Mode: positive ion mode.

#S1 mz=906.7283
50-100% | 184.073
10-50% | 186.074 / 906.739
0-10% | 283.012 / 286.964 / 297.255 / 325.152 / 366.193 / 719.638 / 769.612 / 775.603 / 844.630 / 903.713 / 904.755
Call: Fragment formulas: 297.255 C22H33+, 186.074 C8H12NO4+. Likely the lipid PC O-46:5 (C54H100NO7P, [M+H]+). tR 10.3 min.

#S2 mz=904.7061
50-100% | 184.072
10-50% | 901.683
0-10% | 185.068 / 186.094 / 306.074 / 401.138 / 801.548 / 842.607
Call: A weak lead: PC O-46:7, C54H96NO7P, [M+H]+. What was isolated is the M+2 isotope of that ion. tR 10.3 min.

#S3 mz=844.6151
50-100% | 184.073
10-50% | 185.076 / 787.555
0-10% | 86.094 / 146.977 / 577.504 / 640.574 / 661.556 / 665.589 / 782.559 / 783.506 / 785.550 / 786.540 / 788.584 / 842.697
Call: Fragments: 788.584 C45H84NNaO6P+, 787.555 C45H81NaO7P+. Best ion formula, uncertain: C48H88NNaO7P+. tR 10.4 min.

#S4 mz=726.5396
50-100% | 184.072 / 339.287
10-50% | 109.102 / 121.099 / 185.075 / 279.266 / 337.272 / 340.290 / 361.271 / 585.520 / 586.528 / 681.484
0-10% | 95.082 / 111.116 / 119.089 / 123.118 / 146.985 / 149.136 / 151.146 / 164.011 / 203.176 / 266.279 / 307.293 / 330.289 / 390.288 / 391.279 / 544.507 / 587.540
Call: Fragments: 585.520 C39H69O3+, 339.287 C21H39O3+, 337.272 C21H37O3+. Best ion formula, uncertain: C41H77NO7P+. tR 10.4 min.

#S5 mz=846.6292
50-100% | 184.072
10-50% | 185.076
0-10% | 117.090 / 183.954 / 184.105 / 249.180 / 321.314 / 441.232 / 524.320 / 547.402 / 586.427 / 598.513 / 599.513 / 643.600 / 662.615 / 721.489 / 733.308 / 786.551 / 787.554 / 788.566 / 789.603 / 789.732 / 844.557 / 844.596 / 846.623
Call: C50H89NO7P+; most likely C50H88NO7P as [M+H]+. No structure assigned. This scan alone may not settle the call. tR 10.5 min.

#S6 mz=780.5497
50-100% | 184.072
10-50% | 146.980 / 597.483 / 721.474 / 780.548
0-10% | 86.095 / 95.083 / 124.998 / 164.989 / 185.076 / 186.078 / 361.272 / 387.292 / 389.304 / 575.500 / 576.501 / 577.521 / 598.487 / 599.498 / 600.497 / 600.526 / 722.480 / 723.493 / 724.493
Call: Main product ions: 721.474 C39H71NaO8P+, 389.304 C25H41O3+. Best ion formula, uncertain: C42H80NNaO8P+. tR 10.5 min.

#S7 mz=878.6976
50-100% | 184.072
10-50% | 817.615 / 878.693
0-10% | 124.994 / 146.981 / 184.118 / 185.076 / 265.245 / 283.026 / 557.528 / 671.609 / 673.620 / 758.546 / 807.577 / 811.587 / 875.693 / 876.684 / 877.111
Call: C52H97NO7P+; most likely C52H96NO7P as [M+H]+. No structure assigned. Class: Glycerophospholipids. This scan alone may not settle the call. tR 10.7 min.

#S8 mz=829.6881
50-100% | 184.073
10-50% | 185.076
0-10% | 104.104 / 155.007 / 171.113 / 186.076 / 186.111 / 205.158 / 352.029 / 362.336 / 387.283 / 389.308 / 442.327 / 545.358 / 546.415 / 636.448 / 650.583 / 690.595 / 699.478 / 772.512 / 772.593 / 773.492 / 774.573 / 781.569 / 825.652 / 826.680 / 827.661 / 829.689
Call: A weak lead: PC O-40:2, C48H94NO7P, [M+H]+. What was isolated is the M+1 isotope of that ion. tR 10.7 min.

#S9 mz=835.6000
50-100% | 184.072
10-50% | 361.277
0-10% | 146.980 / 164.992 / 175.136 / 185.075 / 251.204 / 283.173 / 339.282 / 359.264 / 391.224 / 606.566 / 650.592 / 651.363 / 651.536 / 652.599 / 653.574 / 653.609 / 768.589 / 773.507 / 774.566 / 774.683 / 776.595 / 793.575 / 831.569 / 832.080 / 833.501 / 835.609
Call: Likely the lipid PC 40:6 (C48H84NO8P, [M+H]+). What was isolated is the M+1 isotope of that ion. tR 10.7 min.

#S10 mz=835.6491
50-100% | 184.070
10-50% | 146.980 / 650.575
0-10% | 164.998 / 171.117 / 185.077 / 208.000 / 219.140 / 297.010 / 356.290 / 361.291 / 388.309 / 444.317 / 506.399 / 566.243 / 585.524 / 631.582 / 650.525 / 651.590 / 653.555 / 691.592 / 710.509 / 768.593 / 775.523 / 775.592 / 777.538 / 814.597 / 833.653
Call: Fragments: 775.592 C42H84N2O8P+, 631.582 C38H79O6+. Best ion formula, uncertain: C45H92N2O9P+. tR 10.8 min.

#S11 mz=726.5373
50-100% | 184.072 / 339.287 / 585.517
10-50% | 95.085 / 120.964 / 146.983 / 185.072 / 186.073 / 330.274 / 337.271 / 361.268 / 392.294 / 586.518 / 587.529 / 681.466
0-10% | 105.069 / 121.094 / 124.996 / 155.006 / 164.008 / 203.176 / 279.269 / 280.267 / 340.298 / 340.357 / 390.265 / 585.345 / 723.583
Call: Best ion formula, uncertain: C41H77NO7P+. This scan alone may not settle the call. tR 11.0 min.

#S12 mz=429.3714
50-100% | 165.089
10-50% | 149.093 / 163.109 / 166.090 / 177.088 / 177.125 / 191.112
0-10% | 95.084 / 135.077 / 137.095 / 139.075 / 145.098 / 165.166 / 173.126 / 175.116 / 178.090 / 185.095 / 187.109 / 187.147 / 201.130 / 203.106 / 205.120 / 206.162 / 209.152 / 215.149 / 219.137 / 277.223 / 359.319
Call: Fragment formulas: 219.137 C14H19O2+, 187.147 C14H19+, 139.075 C8H11O2+, 137.095 C9H13O+. The ion is C29H49O2+. Much of the strong signal is not assigned to this ion. tR 11.0 min.

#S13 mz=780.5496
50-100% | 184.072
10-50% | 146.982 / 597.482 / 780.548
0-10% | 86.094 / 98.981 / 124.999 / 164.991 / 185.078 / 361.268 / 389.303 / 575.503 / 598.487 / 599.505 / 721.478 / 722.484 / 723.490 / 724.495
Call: Best ion formula, uncertain: C42H80NNaO8P+. Class: Glycerophospholipids. tR 11.1 min.

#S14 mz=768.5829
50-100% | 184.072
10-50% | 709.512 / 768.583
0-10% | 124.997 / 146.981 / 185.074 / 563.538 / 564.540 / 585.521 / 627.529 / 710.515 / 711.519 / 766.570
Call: Best ion formula, uncertain: C44H83NO7P+. This scan alone may not settle the call. tR 11.1 min.

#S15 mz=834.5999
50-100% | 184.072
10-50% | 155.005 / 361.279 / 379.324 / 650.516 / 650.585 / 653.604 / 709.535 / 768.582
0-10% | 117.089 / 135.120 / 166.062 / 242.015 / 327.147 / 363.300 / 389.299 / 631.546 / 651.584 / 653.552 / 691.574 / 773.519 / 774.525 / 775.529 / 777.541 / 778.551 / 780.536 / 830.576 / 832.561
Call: Likely the lipid PC 40:6 (C48H84NO8P, [M+H]+). tR 11.1 min.

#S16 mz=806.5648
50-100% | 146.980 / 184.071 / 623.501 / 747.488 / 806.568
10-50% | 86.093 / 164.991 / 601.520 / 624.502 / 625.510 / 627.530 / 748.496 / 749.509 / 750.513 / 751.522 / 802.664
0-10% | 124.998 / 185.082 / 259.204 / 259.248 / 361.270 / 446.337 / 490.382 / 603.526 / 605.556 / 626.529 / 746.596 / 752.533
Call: C46H81NO8P+; most likely C46H80NO8P as [M+H]+. No structure assigned. Class: Glycerophospholipids. This scan alone may not settle the call. tR 11.2 min.

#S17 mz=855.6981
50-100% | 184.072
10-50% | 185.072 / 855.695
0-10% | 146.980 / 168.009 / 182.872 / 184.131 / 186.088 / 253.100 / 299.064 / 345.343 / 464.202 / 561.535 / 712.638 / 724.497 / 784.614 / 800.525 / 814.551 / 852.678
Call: A weak lead: PC O-42:3, C50H96NO7P, [M+H]+. What was isolated is the M+1 isotope of that ion. tR 11.2 min.

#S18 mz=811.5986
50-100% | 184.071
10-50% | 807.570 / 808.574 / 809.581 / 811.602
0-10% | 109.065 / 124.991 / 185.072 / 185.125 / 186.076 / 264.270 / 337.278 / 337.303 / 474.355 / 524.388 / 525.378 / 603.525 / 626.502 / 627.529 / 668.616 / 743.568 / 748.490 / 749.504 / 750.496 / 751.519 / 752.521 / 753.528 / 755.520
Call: Likely the lipid PC 38:4 (C46H84NO8P, [M+H]+). What was isolated is the M+1 isotope of that ion. tR 11.3 min.

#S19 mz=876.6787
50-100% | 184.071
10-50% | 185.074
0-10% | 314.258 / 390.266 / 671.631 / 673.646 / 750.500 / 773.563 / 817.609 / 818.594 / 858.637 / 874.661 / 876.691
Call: Fragments: 817.609 C49H86O7P+, 673.646 C45H85O3+, 671.631 C45H83O3+. C52H95NO7P+; most likely C52H94NO7P as [M+H]+. No structure assigned. tR 11.3 min.

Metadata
Sample origin: Homo sapiens
MS platform: maXis
Study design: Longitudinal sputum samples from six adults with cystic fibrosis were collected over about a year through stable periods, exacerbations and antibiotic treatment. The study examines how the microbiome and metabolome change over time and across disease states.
Sample: clinical group: cystic fibrosis; method: Bruker maXis Impact II, C18 reversed-phase LC-MS/MS; extract: ethyl acetate and methanol; material: sputum
Project: Longitudinal CF Sputum Samples
